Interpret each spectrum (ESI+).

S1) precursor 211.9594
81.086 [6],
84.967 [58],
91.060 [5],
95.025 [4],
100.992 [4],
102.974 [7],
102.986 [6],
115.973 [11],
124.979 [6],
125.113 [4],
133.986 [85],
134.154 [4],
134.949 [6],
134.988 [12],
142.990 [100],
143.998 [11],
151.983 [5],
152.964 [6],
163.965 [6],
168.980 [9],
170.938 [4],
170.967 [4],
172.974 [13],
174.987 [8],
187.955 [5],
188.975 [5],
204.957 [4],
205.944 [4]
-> Likely inorganic or metal-containing ion. Confidence 0.80. Retention 76 s.

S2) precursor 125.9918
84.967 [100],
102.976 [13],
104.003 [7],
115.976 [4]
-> Likely inorganic or metal-containing ion. Confidence 0.80. Retention 77 s.

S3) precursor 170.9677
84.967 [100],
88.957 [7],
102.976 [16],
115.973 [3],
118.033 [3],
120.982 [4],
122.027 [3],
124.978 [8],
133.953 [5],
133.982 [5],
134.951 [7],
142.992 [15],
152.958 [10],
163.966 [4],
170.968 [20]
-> Likely inorganic or metal-containing ion. Confidence 0.80. Retention 77 s.

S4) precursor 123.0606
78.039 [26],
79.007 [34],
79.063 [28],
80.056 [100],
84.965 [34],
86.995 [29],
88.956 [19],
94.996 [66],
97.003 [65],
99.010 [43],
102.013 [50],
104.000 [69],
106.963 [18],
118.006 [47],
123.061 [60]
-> Losses from the precursor: HNCO to 80.056, CH3NO to 78.039. Formula: undetermined. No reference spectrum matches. Retention 77 s.

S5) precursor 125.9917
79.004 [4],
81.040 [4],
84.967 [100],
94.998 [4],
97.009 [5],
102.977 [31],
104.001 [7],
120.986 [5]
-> Likely inorganic or metal-containing ion. Confidence 0.80. Retention 78 s.

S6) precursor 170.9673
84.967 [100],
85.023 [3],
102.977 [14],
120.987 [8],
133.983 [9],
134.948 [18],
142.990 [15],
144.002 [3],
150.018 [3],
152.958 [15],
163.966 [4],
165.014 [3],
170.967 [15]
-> Likely inorganic or metal-containing ion. Confidence 0.80. Retention 78 s.

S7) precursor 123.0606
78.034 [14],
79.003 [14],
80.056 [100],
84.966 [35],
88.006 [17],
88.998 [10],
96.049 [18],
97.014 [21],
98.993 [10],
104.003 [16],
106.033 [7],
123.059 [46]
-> Losses from the precursor: HCN to 96.049, HNCO to 80.056. Formula: undetermined. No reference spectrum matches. Retention 78 s.

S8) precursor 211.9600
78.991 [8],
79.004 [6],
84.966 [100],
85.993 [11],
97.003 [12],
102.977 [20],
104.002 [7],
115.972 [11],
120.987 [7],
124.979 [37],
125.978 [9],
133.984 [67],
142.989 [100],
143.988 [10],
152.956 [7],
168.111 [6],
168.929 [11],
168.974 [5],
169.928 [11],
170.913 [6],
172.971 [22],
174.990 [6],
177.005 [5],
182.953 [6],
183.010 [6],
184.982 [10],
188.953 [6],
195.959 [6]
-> Likely inorganic or metal-containing ion. Confidence 0.80. Retention 79 s.

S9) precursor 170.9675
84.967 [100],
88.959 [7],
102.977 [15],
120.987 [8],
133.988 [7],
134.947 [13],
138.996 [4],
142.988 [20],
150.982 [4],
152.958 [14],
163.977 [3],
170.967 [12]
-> Likely inorganic or metal-containing ion. Confidence 0.80. Retention 80 s.

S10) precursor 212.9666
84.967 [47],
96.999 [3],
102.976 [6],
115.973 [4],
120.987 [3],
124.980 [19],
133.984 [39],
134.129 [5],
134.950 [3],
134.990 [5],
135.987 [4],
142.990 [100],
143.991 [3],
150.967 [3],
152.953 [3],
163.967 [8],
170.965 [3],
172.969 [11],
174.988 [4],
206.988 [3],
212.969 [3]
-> Likely inorganic or metal-containing ion. Confidence 0.80. Retention 81 s.

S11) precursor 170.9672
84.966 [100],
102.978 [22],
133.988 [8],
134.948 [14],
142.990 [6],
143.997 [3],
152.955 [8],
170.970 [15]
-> Likely inorganic or metal-containing ion. Confidence 0.80. Retention 81 s.

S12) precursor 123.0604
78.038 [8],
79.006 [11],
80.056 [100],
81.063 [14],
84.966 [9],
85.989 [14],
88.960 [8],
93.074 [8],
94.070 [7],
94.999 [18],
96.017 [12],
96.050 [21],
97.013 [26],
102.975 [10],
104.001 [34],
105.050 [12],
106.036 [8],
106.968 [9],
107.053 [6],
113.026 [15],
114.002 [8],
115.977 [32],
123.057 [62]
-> Losses from the precursor: H2O to 105.050, HCN to 96.050. Formula: undetermined. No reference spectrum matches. Retention 82 s.

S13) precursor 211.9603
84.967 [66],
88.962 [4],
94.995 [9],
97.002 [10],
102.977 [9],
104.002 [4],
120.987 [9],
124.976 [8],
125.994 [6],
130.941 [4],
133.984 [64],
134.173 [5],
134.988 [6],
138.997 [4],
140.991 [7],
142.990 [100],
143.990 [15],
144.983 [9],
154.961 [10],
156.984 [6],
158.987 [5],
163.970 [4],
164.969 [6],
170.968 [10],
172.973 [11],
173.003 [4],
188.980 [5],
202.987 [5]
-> Likely inorganic or metal-containing ion. Confidence 0.80. Retention 82 s.

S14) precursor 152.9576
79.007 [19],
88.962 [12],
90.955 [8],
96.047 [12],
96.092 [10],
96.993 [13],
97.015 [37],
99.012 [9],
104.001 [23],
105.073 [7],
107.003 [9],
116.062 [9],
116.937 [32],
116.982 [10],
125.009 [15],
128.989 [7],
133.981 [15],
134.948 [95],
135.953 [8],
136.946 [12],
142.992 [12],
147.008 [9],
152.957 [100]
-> Losses from the precursor: H2O to 134.948, HCl to 116.982, 2 H2O to 116.937. Formula: undetermined. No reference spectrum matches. Retention 83 s.

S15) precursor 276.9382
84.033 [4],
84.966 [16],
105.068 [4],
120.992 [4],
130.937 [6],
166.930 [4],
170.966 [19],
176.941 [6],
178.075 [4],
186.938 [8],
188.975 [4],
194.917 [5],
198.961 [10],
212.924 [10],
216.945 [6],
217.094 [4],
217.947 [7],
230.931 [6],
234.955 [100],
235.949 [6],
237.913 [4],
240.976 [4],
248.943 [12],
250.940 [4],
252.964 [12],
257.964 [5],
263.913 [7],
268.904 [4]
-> Likely inorganic or metal-containing ion. This scan alone may not settle the call. Confidence 0.59. Retention 83 s.

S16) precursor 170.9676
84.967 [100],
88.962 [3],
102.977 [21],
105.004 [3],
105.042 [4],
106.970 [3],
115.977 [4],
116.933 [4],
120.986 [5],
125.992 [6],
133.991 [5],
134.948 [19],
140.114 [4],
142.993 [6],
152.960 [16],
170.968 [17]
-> Likely inorganic or metal-containing ion. Confidence 0.80. Retention 83 s.

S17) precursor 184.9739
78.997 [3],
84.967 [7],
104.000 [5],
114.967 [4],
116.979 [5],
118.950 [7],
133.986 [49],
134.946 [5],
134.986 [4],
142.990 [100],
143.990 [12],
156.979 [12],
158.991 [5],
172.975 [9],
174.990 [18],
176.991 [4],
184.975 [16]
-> Likely inorganic or metal-containing ion. Confidence 0.80. Retention 84 s.

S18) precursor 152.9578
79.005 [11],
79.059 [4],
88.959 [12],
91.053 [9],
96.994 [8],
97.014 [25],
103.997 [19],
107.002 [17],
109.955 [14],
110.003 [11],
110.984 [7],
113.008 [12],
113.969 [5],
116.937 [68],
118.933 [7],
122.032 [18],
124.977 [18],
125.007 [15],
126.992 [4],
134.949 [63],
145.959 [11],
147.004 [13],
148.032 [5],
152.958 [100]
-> Losses from the precursor: H2O to 134.949, 2 H2O to 116.937. Formula: undetermined. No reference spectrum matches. Retention 84 s.

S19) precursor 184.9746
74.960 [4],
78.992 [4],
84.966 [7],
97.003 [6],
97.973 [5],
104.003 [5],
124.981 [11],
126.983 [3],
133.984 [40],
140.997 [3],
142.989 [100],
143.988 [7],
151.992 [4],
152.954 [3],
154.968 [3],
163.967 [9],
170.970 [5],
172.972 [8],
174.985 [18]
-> Likely inorganic or metal-containing ion. Confidence 0.80. Retention 85 s.

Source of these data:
Source: Mus musculus
Mass spectrometer: impact
Study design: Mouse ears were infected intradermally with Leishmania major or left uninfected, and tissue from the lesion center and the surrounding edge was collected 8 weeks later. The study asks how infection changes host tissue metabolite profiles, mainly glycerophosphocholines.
Time: 8 weeks post-infection
Material: ear tissue, lesion-adjacent edge or matched edge
Extract: organic (dichloromethane:methanol 3:1)
Treatment: Leishmania major infection
Project: Leishmania major ear infection Apr 2017
MassIVE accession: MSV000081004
